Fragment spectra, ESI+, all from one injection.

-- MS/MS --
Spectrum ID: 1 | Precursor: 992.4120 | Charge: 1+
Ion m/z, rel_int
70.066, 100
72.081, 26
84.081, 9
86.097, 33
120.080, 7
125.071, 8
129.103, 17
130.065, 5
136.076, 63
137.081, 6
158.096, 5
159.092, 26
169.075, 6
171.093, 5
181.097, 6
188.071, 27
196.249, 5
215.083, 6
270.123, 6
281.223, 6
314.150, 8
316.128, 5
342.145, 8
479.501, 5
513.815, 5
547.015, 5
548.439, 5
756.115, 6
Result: [M+H]+ of C50H57N9O13; probably Legumenin, CC(C)C1NC(=O)C2NC(=O)C(Cc3ccc(O)cc3)NC(=O)C3CCCN3C(=O)C3CC(Oc4ccc(cc4)CC(NC1=O)C(=O)NC(C(C)O)C(=O)NC(C(=O)O)Cc1cn2c2ccccc12)C(=O)N3 or a near isomer. Observed at 192 s.
Candidates for C50H57N9O13 [M+H]+, with the chance of each: Legumenin, CC(C)C1NC(=O)C2NC(=O)C(Cc3ccc(O)cc3)NC(=O)C3CCCN3C(=O)C3CC(Oc4ccc(cc4)CC(NC1=O)C(=O)NC(C(C)O)C(=O)NC(C(=O)O)Cc1cn2c2ccccc12)C(=O)N3 38% | other 62%
Annotated peaks: m/z 314.150 C17H20N3O3+ | m/z 281.223 C16H29N2O2+ | m/z 215.083 C12H11N2O2+ | m/z 188.071 C11H10NO2+ | m/z 181.097 C9H13N2O2+ | m/z 169.075 C11H9N2+ | m/z 159.092 C10H11N2+ | m/z 158.096 C11H12N+ | m/z 136.076 C8H10NO+ | m/z 130.065 C9H8N+ | m/z 125.071 C6H9N2O+ | m/z 86.097 C5H12N+ | m/z 84.081 C5H10N+ | m/z 72.081 C4H10N+ | m/z 70.066 C4H8N+

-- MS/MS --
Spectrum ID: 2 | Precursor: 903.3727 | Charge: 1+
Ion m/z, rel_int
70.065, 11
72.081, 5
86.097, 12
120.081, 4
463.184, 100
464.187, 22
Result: Tentatively Diferuloyl putrescine, COc1cc(C=CC(=O)NCCCCNC(=O)C=Cc2ccc(O)c(OC)c2)ccc1O or a related isomer (C24H28N2O6, [2M+Na]+). This ion alone may not settle the call. Observed at 195 s.
Annotated peaks: m/z 86.097 C5H12N+ | m/z 72.081 C4H10N+ | m/z 70.065 C4H8N+

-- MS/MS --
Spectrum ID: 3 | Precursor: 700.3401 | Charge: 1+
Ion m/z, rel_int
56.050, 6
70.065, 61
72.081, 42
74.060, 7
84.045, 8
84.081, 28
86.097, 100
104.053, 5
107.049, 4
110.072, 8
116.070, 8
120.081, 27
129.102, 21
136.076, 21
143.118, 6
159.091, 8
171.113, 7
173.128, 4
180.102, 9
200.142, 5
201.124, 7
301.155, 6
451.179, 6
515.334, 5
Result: Low-mass fragments fit 159.091 C10H11N2+, 116.070 C5H10NO2+, 86.097 C5H12N+, 84.081 C5H10N+, 84.045 C4H6NO+, 74.060 C3H8NO+, 72.081 C4H10N+, 70.065 C4H8N+, 56.050 C3H6N+. Possible markers: 86.097 (leucine or isoleucine immonium), 84.081 (lysine or pipecolate immonium), 70.065 (proline immonium). Observed at 193 s.

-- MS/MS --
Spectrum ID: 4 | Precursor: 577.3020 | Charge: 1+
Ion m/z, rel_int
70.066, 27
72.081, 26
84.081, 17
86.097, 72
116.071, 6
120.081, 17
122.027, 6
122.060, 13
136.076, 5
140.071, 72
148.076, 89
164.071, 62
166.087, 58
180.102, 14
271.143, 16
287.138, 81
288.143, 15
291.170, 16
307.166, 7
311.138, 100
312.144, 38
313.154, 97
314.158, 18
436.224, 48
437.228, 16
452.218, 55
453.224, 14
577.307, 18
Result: Tentative composition C32H41N4O6+. Observed at 199 s.
Annotated peaks: m/z 577.307 C32H41N4O6+ (precursor) | m/z 452.218 C25H30N3O5+ | m/z 436.224 C25H30N3O4+ | m/z 313.154 C18H21N2O3+ | m/z 311.138 C18H19N2O3+ | m/z 307.166 C16H23N2O4+ | m/z 291.170 C16H23N2O3+ | m/z 287.138 C16H19N2O3+ | m/z 271.143 C16H19N2O2+ | m/z 180.102 C10H14NO2+ | m/z 166.087 C9H12NO2+ | m/z 164.071 C9H10NO2+ | m/z 148.076 C9H10NO+ | m/z 140.071 C7H10NO2+ | m/z 136.076 C8H10NO+ | m/z 122.060 C7H8NO+ | m/z 116.071 C5H10NO2+ | m/z 86.097 C5H12N+ | m/z 84.081 C5H10N+ | m/z 72.081 C4H10N+ | m/z 70.066 C4H8N+

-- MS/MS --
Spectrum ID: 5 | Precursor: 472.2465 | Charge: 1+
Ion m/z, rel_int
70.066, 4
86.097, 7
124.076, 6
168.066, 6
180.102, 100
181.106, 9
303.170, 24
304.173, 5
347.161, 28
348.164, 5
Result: Tentative composition C25H34N3O6+. The call may need more than this one scan. Observed at 194 s.
Candidates for C25H33N3O6 [M+H]+, with the chance of each: O=C(C=Cc1ccc(O)c(O)c1)NCCCCNCCCNC(=O)CCc1ccc(O)c(O)c1 10% | NCCCCN(CCCNC(=O)CCc1ccc(O)c(O)c1)C(=O)C=Cc1ccc(O)c(O)c1 (in silico) 3% | other 87%
Annotated peaks: m/z 347.161 C18H23N2O5+ | m/z 303.170 C17H23N2O3+ | m/z 180.102 C10H14NO2+ | m/z 168.066 C8H10NO3+ | m/z 124.076 C7H10NO+ | m/z 86.097 C5H12N+ | m/z 70.066 C4H8N+

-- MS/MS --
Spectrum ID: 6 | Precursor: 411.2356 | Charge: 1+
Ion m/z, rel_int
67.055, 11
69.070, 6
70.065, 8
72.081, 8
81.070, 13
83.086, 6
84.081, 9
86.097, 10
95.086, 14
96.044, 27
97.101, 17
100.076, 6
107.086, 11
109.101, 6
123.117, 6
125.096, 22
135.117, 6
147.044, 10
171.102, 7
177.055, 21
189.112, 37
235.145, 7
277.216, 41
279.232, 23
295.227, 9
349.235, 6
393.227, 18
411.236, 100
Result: Neutral losses: H2O to 393.227. Low-mass fragments fit 135.117 C10H15+, 123.117 C9H15+, 109.101 C8H13+, 107.086 C8H11+, 97.101 C7H13+, 95.086 C7H11+, 86.097 C5H12N+, 84.081 C5H10N+, 83.086 C6H11+, 81.070 C6H9+, 72.081 C4H10N+, 70.065 C4H8N+, 69.070 C5H9+, 67.055 C5H7+. Possible markers: 86.097 (leucine or isoleucine immonium), 84.081 (lysine or pipecolate immonium), 70.065 (proline immonium). Observed at 195 s.

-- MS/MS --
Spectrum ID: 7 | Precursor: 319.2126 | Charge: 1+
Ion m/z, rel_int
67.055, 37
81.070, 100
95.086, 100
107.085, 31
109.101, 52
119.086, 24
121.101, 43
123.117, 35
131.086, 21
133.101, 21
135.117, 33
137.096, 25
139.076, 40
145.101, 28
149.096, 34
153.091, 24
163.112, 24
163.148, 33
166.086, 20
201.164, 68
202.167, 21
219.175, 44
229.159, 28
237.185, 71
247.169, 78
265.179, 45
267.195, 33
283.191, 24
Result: Neutral losses: 2 H2O to 283.191. Low-mass fragments fit 163.148 C12H19+, 145.101 C11H13+, 135.117 C10H15+, 131.086 C10H11+, 123.117 C9H15+, 121.101 C9H13+, 119.086 C9H11+, 109.101 C8H13+, 107.085 C8H11+, 95.086 C7H11+, 81.070 C6H9+, 67.055 C5H7+. Observed at 192 s.

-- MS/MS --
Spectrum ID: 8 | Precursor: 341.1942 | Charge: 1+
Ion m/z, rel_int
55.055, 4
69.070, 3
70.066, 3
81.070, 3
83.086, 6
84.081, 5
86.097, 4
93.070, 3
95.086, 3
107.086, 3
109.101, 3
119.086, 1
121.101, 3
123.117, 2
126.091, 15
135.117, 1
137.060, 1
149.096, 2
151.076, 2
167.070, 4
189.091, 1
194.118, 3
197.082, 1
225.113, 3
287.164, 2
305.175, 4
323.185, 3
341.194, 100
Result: Neutral losses: H2O to 323.185, 2 H2O to 305.175, 3 H2O to 287.164. Low-mass fragments fit 135.117 C10H15+, 123.117 C9H15+, 121.101 C9H13+, 119.086 C9H11+, 109.101 C8H13+, 107.086 C8H11+, 95.086 C7H11+, 93.070 C7H9+, 86.097 C5H12N+, 84.081 C5H10N+, 83.086 C6H11+, 81.070 C6H9+, 70.066 C4H8N+, 69.070 C5H9+, 55.055 C4H7+. Possible markers: 86.097 (leucine or isoleucine immonium), 84.081 (lysine or pipecolate immonium), 70.066 (proline immonium). Observed at 192 s.

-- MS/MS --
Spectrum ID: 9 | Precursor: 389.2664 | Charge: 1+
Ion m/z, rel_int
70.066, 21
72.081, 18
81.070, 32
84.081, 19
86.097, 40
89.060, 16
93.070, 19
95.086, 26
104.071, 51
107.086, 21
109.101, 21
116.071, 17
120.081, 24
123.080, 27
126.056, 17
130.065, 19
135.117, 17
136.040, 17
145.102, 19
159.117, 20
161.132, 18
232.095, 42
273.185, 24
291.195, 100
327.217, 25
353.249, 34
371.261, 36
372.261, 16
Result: Low-mass fragments fit 161.132 C12H17+, 159.117 C12H15+, 145.102 C11H13+, 135.117 C10H15+, 130.065 C9H8N+, 126.056 C6H8NO2+, 116.071 C5H10NO2+, 109.101 C8H13+, 107.086 C8H11+, 104.071 C4H10NO2+, 95.086 C7H11+, 93.070 C7H9+, 89.060 C4H9O2+, 86.097 C5H12N+, 84.081 C5H10N+, 81.070 C6H9+, 72.081 C4H10N+, 70.066 C4H8N+. Possible markers: 130.065 (indole methylene), 89.060 (polyethylene glycol unit), 86.097 (leucine or isoleucine immonium). Observed at 190 s.

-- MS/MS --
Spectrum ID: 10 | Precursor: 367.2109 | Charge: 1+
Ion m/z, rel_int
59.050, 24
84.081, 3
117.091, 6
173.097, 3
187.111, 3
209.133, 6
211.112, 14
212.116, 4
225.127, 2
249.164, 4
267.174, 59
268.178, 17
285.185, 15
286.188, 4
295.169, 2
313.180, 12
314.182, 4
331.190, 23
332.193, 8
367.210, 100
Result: Tentative composition C18H32NaO6+. A better scan would help confirm this. Observed at 197 s.

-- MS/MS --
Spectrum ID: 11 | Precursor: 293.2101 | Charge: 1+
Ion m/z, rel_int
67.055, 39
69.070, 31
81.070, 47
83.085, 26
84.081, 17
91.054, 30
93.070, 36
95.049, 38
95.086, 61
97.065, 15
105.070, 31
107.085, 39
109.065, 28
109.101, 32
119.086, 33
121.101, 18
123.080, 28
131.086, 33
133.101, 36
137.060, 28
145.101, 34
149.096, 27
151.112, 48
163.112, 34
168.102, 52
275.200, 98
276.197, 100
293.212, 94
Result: Neutral losses: H2O to 275.200. Low-mass fragments fit 145.101 C11H13+, 133.101 C10H13+, 131.086 C10H11+, 121.101 C9H13+, 119.086 C9H11+, 109.101 C8H13+, 107.085 C8H11+, 105.070 C8H9+, 95.086 C7H11+, 93.070 C7H9+, 91.054 C7H7+, 84.081 C5H10N+, 83.085 C6H11+, 81.070 C6H9+, 69.070 C5H9+, 67.055 C5H7+. Possible markers: 91.054 (benzyl or tropylium), 84.081 (lysine or pipecolate immonium). Observed at 200 s.

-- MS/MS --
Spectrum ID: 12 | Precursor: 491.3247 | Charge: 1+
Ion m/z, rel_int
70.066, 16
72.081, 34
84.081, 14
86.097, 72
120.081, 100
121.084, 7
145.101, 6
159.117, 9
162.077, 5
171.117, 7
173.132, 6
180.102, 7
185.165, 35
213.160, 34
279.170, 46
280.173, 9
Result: Tentatively CC(C)CC(N)C(=O)NC(CC(C)C)C(=O)NC(C(=O)NC(Cc1ccccc1)C(=O)O)C(C)C or a related isomer (C26H42N4O5, [M+H]+). Observed at 193 s.
Annotated peaks: m/z 279.170 C15H23N2O3+ | m/z 213.160 C11H21N2O2+ | m/z 185.165 C10H21N2O+ | m/z 180.102 C10H14NO2+ | m/z 173.132 C13H17+ | m/z 171.117 C13H15+ | m/z 162.077 C6H12NO4+ | m/z 159.117 C12H15+ | m/z 145.101 C11H13+ | m/z 86.097 C5H12N+ | m/z 84.081 C5H10N+ | m/z 72.081 C4H10N+ | m/z 70.066 C4H8N+

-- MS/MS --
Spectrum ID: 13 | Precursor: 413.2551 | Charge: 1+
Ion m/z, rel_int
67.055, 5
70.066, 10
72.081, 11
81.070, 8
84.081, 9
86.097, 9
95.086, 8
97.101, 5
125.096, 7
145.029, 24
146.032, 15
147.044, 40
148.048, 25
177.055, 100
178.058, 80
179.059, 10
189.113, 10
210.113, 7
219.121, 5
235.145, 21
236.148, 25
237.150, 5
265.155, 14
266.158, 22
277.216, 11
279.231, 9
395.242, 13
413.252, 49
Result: Low-mass fragments fit 97.101 C7H13+, 95.086 C7H11+, 86.097 C5H12N+, 84.081 C5H10N+, 81.070 C6H9+, 72.081 C4H10N+, 70.066 C4H8N+, 67.055 C5H7+. Observed at 191 s.

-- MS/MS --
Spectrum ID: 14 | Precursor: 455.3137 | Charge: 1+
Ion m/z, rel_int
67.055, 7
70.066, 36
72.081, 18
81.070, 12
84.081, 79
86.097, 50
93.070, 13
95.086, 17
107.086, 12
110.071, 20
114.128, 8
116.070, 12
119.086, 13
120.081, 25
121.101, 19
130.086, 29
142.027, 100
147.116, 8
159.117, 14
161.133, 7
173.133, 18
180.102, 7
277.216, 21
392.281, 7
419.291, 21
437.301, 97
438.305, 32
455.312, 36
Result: Neutral losses: 2 H2O to 419.291. Low-mass fragments fit 173.133 C13H17+, 161.133 C12H17+, 159.117 C12H15+, 147.116 C11H15+, 121.101 C9H13+, 119.086 C9H11+, 116.070 C5H10NO2+, 114.128 C7H16N+, 107.086 C8H11+, 95.086 C7H11+, 93.070 C7H9+, 86.097 C5H12N+, 84.081 C5H10N+, 81.070 C6H9+, 72.081 C4H10N+, 70.066 C4H8N+, 67.055 C5H7+. Possible markers: 86.097 (leucine or isoleucine immonium), 84.081 (lysine or pipecolate immonium), 70.066 (proline immonium). Observed at 193 s.

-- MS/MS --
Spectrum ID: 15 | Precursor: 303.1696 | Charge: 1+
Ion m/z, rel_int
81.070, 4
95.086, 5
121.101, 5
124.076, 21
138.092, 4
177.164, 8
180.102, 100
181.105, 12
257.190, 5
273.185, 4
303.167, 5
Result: Tentative composition C17H23N2O3+. Observed at 200 s.
Annotated peaks: m/z 180.102 C10H14NO2+ | m/z 177.164 C13H21+ | m/z 138.092 C8H12NO+ | m/z 124.076 C7H10NO+ | m/z 121.101 C9H13+ | m/z 95.086 C7H11+ | m/z 81.070 C6H9+

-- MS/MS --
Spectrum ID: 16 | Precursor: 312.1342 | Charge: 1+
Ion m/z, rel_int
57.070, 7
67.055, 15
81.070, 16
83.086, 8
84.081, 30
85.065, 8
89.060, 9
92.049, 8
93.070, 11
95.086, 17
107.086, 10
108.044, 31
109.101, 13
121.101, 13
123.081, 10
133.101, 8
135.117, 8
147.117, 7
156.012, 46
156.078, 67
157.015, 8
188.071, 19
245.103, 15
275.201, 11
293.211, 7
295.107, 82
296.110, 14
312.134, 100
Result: Likely formula C17H17N3O3 ([M+H]+, ion C17H18N3O3+). A better scan would help confirm this. Observed at 194 s.
Annotated peaks: m/z 312.134 C17H18N3O3+ (precursor) | m/z 295.107 C17H15N2O3+ | m/z 188.071 C11H10NO2+ | m/z 156.078 C6H10N3O2+ | m/z 147.117 C11H15+ | m/z 133.101 C10H13+ | m/z 123.081 C8H11O+ | m/z 121.101 C9H13+ | m/z 109.101 C8H13+ | m/z 108.044 C6H6NO+ | m/z 107.086 C8H11+ | m/z 95.086 C7H11+ | m/z 93.070 C7H9+ | m/z 92.049 C6H6N+ | m/z 85.065 C5H9O+ | m/z 84.081 C5H10N+ | m/z 83.086 C6H11+ | m/z 81.070 C6H9+ | m/z 67.055 C5H7+ | m/z 57.070 C4H9+

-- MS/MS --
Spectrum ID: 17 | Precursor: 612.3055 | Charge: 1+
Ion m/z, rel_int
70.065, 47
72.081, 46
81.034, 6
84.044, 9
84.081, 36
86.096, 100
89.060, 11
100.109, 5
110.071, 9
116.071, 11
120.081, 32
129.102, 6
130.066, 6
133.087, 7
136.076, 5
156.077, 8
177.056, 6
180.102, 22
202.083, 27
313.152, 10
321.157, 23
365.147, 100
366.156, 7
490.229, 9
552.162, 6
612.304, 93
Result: Likely formula C34H43N3O6 ([M+Na]+, ion C34H43N3NaO6+). This ion alone may not settle the call. Observed at 199 s.
Annotated peaks: m/z 612.304 C34H43N3NaO6+ (precursor) | m/z 490.229 C26H33N3NaO5+ | m/z 365.147 C19H22N2NaO4+ | m/z 321.157 C18H22N2NaO2+ | m/z 313.152 C16H22N2NaO3+ | m/z 180.102 C10H14NO2+ | m/z 156.077 C6H10N3O2+ | m/z 136.076 C8H10NO+ | m/z 130.066 C9H8N+ | m/z 116.071 C5H10NO2+ | m/z 110.071 C5H8N3+ | m/z 86.096 C5H12N+ | m/z 84.081 C5H10N+ | m/z 84.044 C4H6NO+ | m/z 81.034 C5H5O+ | m/z 72.081 C4H10N+ | m/z 70.065 C4H8N+

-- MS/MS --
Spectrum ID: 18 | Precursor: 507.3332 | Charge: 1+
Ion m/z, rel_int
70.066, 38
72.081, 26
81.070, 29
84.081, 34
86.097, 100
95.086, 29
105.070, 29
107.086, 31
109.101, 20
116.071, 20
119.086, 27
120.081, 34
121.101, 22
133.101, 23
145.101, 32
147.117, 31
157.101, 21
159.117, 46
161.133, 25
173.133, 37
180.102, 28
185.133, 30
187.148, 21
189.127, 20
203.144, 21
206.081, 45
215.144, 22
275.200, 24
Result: Low-mass fragments fit 173.133 C13H17+, 161.133 C12H17+, 159.117 C12H15+, 157.101 C12H13+, 147.117 C11H15+, 145.101 C11H13+, 133.101 C10H13+, 121.101 C9H13+, 119.086 C9H11+, 116.071 C5H10NO2+, 109.101 C8H13+, 107.086 C8H11+, 105.070 C8H9+, 95.086 C7H11+, 86.097 C5H12N+, 84.081 C5H10N+, 81.070 C6H9+, 72.081 C4H10N+, 70.066 C4H8N+. Possible markers: 86.097 (leucine or isoleucine immonium), 84.081 (lysine or pipecolate immonium), 70.066 (proline immonium). Observed at 200 s.

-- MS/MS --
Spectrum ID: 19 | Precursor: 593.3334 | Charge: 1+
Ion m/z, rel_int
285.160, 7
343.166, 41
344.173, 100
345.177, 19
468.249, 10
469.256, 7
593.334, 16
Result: Likely formula C33H44N4O6 ([M+H]+, ion C33H45N4O6+). Observed at 195 s.
Candidates for C33H44N4O6 [M+H]+, with the chance of each: CCC1=C(C)C(Cc2[nH]c(C=C3N=C(CC4NC(=O)C(C)C4CC)C(C)=C3CCC(=O)O)c(CCC(=O)O)c2C)NC1=O (in silico) 16% | other 84%
Annotated peaks: m/z 593.334 C33H45N4O6+ (precursor) | m/z 468.249 C26H34N3O5+ | m/z 344.173 C19H24N2O4+• | m/z 343.166 C19H23N2O4+ | m/z 285.160 C17H21N2O2+

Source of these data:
Sample origin: Mus musculus
Mass spectrometer: Q Exactive
Strain: C57BL/6N
Method: C18 UHPLC, Q Exactive, positive mode
Material: feces
Project: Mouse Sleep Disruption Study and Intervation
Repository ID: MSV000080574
